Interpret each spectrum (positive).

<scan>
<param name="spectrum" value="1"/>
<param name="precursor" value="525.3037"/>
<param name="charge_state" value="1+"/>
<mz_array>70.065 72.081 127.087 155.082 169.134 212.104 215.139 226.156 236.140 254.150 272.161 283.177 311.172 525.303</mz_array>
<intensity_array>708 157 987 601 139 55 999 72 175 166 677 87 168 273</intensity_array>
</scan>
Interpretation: Best ion formula, uncertain: C24H41N6O7+. RT 193 s.
Peak formulas, by exact mass: 70.065 C4H8N+; 72.081 C4H10N+; 127.087 C6H11N2O+; 155.082 C7H11N2O2+; 169.134 C9H17N2O+; 212.104 C9H14N3O3+; 215.139 C10H19N2O3+; 226.156 C11H20N3O2+; 236.140 C12H18N3O2+; 254.150 C12H20N3O3+; 272.161 C12H22N3O4+; 283.177 C13H23N4O3+; 311.172 C14H23N4O4+; 525.303 C24H41N6O7+ precursor

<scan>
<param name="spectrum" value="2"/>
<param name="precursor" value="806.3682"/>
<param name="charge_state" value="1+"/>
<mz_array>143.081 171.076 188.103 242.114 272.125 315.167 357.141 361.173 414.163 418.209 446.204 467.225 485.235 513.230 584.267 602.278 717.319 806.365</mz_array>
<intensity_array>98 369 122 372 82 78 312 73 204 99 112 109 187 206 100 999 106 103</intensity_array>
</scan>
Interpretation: Ion C35H52N9O13+, likely [M+H]+ of C35H51N9O13; structure open. RT 194 s.
Peak formulas, by exact mass: 143.081 C6H11N2O2+; 171.076 C7H11N2O3+; 188.103 C7H14N3O3+; 242.114 C10H16N3O4+; 584.267 C24H38N7O10+; 602.278 C24H40N7O11+; 717.319 C32H45N8O11+ loss of C3H7NO2; 806.365 C35H52N9O13+ precursor
Candidates for C35H51N9O13 [M+H]+, with the chance of each: CC(NC(=O)C(NC(=O)CNC(=O)C(CC(=O)O)NC(=O)C(C)NC(=O)CNC(=O)C1CC(O)CN1C(=O)C(Cc1ccccc1)NC(=O)CN)C(C)C)C(=O)O (in silico) 14%; none of these 86%

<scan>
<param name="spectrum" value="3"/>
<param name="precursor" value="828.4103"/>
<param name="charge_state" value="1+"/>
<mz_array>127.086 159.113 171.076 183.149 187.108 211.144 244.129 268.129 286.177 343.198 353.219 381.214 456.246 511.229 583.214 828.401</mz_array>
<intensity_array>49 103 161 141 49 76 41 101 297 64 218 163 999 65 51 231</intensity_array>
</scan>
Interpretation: By mass alone: 171.076 C7H11N2O3+, 159.113 C7H15N2O2+. RT 194 s.

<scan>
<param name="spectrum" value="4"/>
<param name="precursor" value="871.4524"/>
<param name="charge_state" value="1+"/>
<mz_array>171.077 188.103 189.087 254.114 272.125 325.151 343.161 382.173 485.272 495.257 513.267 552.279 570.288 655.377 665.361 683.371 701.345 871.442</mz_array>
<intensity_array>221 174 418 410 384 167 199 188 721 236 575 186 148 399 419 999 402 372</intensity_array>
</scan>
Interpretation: By mass alone: 171.077 C7H11N2O3+. RT 195 s.

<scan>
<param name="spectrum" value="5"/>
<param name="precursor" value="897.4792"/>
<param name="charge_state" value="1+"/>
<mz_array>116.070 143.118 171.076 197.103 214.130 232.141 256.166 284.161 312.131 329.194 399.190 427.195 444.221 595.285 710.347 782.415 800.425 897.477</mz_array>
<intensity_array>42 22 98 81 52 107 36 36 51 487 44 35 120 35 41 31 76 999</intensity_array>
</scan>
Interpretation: By mass alone: 171.076 C7H11N2O3+, 116.070 C5H10NO2+. RT 195 s.

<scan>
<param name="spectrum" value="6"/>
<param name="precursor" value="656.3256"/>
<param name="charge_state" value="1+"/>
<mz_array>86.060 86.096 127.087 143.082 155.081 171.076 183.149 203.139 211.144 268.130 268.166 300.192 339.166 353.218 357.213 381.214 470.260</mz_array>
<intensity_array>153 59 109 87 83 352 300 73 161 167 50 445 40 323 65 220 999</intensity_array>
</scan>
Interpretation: By mass alone: 171.076 C7H11N2O3+, 155.081 C7H11N2O2+, 143.082 C6H11N2O2+, 127.087 C6H11N2O+, 86.096 C5H12N+, 86.060 C4H8NO+. RT 196 s.

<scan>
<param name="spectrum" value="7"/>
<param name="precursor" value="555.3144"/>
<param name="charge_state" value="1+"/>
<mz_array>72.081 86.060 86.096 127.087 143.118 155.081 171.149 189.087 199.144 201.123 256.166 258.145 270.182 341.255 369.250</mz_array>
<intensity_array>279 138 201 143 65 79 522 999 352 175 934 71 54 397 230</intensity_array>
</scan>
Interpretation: Best ion formula, uncertain: C25H43N6O8+. RT 197 s.
Peak formulas, by exact mass: 72.081 C4H10N+; 86.060 C4H8NO+; 86.096 C5H12N+; 127.087 C6H11N2O+; 143.118 C7H15N2O+; 155.081 C7H11N2O2+; 171.149 C9H19N2O+; 189.087 C7H13N2O4+; 199.144 C10H19N2O2+; 201.123 C9H17N2O3+; 256.166 C12H22N3O3+; 258.145 C11H20N3O4+; 270.182 C13H24N3O3+; 341.255 C17H33N4O3+

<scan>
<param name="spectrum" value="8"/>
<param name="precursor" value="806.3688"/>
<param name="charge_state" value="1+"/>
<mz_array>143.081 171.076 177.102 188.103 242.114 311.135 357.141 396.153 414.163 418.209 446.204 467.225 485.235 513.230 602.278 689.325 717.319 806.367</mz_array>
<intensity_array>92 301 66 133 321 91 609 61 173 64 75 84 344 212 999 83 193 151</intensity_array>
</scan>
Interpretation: Ion C35H52N9O13+, likely [M+H]+ of C35H51N9O13; structure open. This scan alone may not settle the call. RT 202 s.
Peak formulas, by exact mass: 143.081 C6H11N2O2+; 171.076 C7H11N2O3+; 177.102 C10H13N2O+; 188.103 C7H14N3O3+; 242.114 C10H16N3O4+; 602.278 C24H40N7O11+; 689.325 C31H45N8O10+ loss of C4H7NO3; 717.319 C32H45N8O11+ loss of C3H7NO2; 806.367 C35H52N9O13+ precursor
Candidates for C35H51N9O13 [M+H]+, with the chance of each: CC(NC(=O)C(NC(=O)CNC(=O)C(CC(=O)O)NC(=O)C(C)NC(=O)CNC(=O)C1CC(O)CN1C(=O)C(Cc1ccccc1)NC(=O)CN)C(C)C)C(=O)O (in silico) 10%; none of these 90%

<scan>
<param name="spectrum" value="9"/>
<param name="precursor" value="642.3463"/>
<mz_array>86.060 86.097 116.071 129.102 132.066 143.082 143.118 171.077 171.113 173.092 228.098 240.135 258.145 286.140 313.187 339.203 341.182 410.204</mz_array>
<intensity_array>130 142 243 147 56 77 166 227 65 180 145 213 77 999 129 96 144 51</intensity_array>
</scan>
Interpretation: Ion C28H48N7O10+, likely [M+H]+ of C28H47N7O10; structure open. Likely class: Carboxylic acids and derivatives. RT 206 s.
Peak formulas, by exact mass: 86.060 C4H8NO+; 86.097 C5H12N+; 116.071 C5H10NO2+; 129.102 C6H13N2O+; 132.066 C5H10NO3+; 143.082 C6H11N2O2+; 143.118 C7H15N2O+; 171.077 C7H11N2O3+; 171.113 C8H15N2O2+; 173.092 C7H13N2O3+; 240.135 C11H18N3O3+; 313.187 C14H25N4O4+; 339.203 C16H27N4O4+; 341.182 C15H25N4O5+

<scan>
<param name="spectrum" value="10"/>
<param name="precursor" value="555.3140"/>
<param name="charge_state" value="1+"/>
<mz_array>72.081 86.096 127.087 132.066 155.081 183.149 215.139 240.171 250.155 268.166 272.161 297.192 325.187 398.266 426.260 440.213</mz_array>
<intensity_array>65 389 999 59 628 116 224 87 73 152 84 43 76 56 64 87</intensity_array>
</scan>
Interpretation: Ion C25H43N6O8+, likely [M+H]+ of C25H42N6O8; structure open. RT 207 s.
Peak formulas, by exact mass: 72.081 C4H10N+; 86.096 C5H12N+; 127.087 C6H11N2O+; 132.066 C5H10NO3+; 155.081 C7H11N2O2+; 183.149 C10H19N2O+; 215.139 C10H19N2O3+; 240.171 C12H22N3O2+; 250.155 C13H20N3O2+; 268.166 C13H22N3O3+; 272.161 C12H22N3O4+; 398.266 C20H36N3O5+ loss of C5H7N3O3; 426.260 C21H36N3O6+ loss of C4H7N3O2; 440.213 C19H30N5O7+ loss of C6H13NO

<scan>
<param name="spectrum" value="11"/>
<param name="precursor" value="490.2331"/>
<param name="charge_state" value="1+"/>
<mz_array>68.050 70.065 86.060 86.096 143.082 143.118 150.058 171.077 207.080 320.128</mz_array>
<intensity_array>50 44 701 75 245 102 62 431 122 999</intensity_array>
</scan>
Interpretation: Best ion formula, uncertain: C20H36N5O7S+. RT 207 s.
Peak formulas, by exact mass: 68.050 C4H6N+; 70.065 C4H8N+; 86.060 C4H8NO+; 86.096 C5H12N+; 143.082 C6H11N2O2+; 143.118 C7H15N2O+; 150.058 C5H12NO2S+; 171.077 C7H11N2O3+; 320.128 C12H22N3O5S+ loss of C8H14N2O2

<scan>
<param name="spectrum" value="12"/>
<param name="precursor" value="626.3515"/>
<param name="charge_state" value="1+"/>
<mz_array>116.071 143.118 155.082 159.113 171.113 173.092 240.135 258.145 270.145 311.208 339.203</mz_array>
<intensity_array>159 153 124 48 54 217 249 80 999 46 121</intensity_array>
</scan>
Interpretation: Ion C28H48N7O9+, likely [M+H]+ of C28H47N7O9; structure open. Likely class: Polypeptides. RT 208 s.
Peak formulas, by exact mass: 116.071 C5H10NO2+; 143.118 C7H15N2O+; 155.082 C7H11N2O2+; 159.113 C7H15N2O2+; 171.113 C8H15N2O2+; 173.092 C7H13N2O3+; 240.135 C11H18N3O3+; 311.208 C15H27N4O3+; 339.203 C16H27N4O4+

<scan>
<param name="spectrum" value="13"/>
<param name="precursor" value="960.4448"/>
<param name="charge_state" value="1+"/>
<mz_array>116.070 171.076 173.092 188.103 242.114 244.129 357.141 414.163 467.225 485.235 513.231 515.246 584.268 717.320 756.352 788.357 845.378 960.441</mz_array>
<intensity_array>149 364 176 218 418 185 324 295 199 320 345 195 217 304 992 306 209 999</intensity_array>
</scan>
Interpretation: By mass alone: 173.092 C7H13N2O3+, 171.076 C7H11N2O3+, 116.070 C5H10NO2+. RT 210 s.

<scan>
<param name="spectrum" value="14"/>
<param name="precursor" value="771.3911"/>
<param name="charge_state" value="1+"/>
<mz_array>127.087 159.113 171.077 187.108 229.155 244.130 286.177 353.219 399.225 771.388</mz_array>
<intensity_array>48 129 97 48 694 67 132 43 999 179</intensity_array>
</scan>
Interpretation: Best ion formula, uncertain: C33H55N8O13+. RT 212 s.
Peak formulas, by exact mass: 127.087 C6H11N2O+; 159.113 C7H15N2O2+; 171.077 C7H11N2O3+; 187.108 C8H15N2O3+; 229.155 C11H21N2O3+; 771.388 C33H55N8O13+ precursor

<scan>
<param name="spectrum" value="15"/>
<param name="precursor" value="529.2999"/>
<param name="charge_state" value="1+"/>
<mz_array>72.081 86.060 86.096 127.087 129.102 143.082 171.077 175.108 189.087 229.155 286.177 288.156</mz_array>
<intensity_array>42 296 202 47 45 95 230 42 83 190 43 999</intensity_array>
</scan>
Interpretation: Best ion formula, uncertain: C23H41N6O8+. RT 212 s.
Peak formulas, by exact mass: 72.081 C4H10N+; 86.060 C4H8NO+; 86.096 C5H12N+; 127.087 C6H11N2O+; 129.102 C6H13N2O+; 143.082 C6H11N2O2+; 171.077 C7H11N2O3+; 175.108 C7H15N2O3+; 189.087 C7H13N2O4+; 229.155 C11H21N2O3+; 286.177 C13H24N3O4+; 288.156 C12H22N3O5+

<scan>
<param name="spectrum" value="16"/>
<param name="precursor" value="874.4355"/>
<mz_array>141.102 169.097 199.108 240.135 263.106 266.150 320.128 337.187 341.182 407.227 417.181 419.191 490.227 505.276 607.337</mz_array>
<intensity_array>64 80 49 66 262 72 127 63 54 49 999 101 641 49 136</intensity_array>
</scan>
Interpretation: By mass alone: 169.097 C8H13N2O2+, 141.102 C7H13N2O+. RT 213 s.

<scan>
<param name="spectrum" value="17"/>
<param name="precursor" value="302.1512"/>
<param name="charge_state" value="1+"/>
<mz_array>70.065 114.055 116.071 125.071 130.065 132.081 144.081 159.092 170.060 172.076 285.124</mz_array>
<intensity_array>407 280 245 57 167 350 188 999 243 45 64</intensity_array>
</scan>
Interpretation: Likely trp-pro, NC(Cc1c[nH]c2ccccc12)C(=O)N1CCCC1C(=O)O or a close isomer (C16H19N3O3, [M+H]+). RT 213 s.
Peak formulas, by exact mass: 70.065 C4H8N+; 114.055 C5H8NO2+ loss of C11H12N2O; 116.071 C5H10NO2+ loss of C11H10N2O; 125.071 C6H9N2O+ loss of C10H11NO2; 130.065 C9H8N+ loss of C7H12N2O3; 132.081 C9H10N+ loss of C7H10N2O3; 144.081 C10H10N+ loss of C6H10N2O3; 159.092 C10H11N2+ loss of C6H9NO3; 170.060 C11H8NO+ loss of C5H12N2O2; 172.076 C11H10NO+ loss of C5H10N2O2; 285.124 C16H17N2O3+ loss of NH3
Candidates for C16H19N3O3 [M+H]+, with the chance of each: trp-pro, NC(Cc1c[nH]c2ccccc12)C(=O)N1CCCC1C(=O)O 82%; none of these 18%

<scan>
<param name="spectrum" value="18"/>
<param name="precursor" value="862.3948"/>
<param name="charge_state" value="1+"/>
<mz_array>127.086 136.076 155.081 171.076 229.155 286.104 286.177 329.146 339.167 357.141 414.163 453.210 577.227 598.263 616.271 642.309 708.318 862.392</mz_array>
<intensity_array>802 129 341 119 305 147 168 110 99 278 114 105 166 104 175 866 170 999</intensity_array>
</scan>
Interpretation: By mass alone: 171.076 C7H11N2O3+, 155.081 C7H11N2O2+, 136.076 C8H10NO+, 127.086 C6H11N2O+. RT 214 s.

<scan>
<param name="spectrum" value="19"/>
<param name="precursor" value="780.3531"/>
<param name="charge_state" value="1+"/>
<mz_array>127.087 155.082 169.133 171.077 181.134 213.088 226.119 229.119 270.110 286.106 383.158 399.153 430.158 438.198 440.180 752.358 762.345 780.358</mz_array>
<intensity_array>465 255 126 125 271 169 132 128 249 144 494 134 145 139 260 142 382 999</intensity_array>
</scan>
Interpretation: Losses from the precursor: CO to 752.358. By mass alone: 171.077 C7H11N2O3+, 169.133 C9H17N2O+, 155.082 C7H11N2O2+, 127.087 C6H11N2O+. RT 214 s.

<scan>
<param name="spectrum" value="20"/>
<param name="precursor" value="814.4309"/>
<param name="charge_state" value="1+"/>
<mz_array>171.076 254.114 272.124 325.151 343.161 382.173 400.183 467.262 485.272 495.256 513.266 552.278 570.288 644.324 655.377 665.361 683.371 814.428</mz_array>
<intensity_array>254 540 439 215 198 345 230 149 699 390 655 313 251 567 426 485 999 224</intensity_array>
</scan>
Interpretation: By mass alone: 171.076 C7H11N2O3+. RT 215 s.

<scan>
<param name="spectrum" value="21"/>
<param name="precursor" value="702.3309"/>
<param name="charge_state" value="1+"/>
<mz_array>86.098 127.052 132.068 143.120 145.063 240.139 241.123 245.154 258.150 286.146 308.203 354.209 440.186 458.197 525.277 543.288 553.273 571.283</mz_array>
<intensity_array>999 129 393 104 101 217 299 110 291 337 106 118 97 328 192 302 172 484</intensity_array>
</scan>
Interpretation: Ion C29H48N7O13+, likely [M+H]+ of C29H47N7O13; structure open. This scan alone may not settle the call. RT 215 s.
Peak formulas, by exact mass: 132.068 C8H8N2+•; 145.063 C8H7N3+•; 240.139 C16H18NO+; 241.123 C16H17O2+; 245.154 C16H21O2+; 258.150 C16H20NO2+; 286.146 C20H18N2+•; 308.203 C10H26N7O4+; 354.209 C11H28N7O6+; 458.197 C16H32N3O12+; 525.277 C21H41N4O11+ loss of C8H7N3O2; 543.288 C21H43N4O12+ loss of C8H5N3O; 553.273 C22H41N4O12+ loss of C7H7N3O; 571.283 C22H43N4O13+ loss of C7H5N3

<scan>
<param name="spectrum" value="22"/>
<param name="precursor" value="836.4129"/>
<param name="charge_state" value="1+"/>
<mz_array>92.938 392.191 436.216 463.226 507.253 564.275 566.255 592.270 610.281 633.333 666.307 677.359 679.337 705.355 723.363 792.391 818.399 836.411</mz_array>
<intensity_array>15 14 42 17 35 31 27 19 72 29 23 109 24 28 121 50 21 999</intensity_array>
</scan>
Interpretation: Losses from the precursor: H2O to 818.399, C8H13NO5 to 633.333. RT 216 s.

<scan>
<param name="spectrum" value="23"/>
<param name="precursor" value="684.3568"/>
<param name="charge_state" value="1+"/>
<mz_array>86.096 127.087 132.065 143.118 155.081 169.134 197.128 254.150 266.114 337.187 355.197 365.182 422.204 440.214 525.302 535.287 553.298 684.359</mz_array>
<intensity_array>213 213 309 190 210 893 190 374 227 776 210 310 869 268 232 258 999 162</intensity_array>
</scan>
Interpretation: By mass alone: 169.134 C9H17N2O+, 155.081 C7H11N2O2+, 143.118 C7H15N2O+, 132.065 C5H10NO3+, 127.087 C6H11N2O+, 86.096 C5H12N+. Often a marker: 86.096 (leucine or isoleucine immonium); isomers are possible. RT 216 s.

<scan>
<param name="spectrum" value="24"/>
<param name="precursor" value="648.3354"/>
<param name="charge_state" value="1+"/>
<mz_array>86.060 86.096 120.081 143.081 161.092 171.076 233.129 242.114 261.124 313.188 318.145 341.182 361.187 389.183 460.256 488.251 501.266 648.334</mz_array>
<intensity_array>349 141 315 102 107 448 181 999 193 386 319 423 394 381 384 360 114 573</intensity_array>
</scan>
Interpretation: Ion C28H47N7NaO9+, likely [M+Na]+ of C28H47N7O9; structure open. Another ion of the same compound would help confirm this. RT 217 s.
Peak formulas, by exact mass: 86.060 C4H8NO+; 86.096 C5H12N+; 120.081 C8H10N+; 143.081 C6H11N2O2+; 161.092 C6H13N2O3+; 171.076 C7H11N2O3+; 233.129 C13H17N2O2+; 242.114 C10H16N3O4+; 261.124 C14H17N2O3+; 648.334 C28H47N7NaO9+ precursor

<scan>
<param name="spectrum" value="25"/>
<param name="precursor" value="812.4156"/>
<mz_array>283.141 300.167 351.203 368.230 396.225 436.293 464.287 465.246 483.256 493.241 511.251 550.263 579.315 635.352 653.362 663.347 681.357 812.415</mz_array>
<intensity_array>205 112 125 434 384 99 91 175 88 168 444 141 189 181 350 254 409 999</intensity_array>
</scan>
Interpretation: No annotation. RT 218 s.

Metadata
Organism or sample type: Burkholderia
Instrument: Orbitrap ID-X
Method: Orbitrap ID-X LC-MS/MS
Extract: methanol pellet extraction
Medium: 2S4G
Title: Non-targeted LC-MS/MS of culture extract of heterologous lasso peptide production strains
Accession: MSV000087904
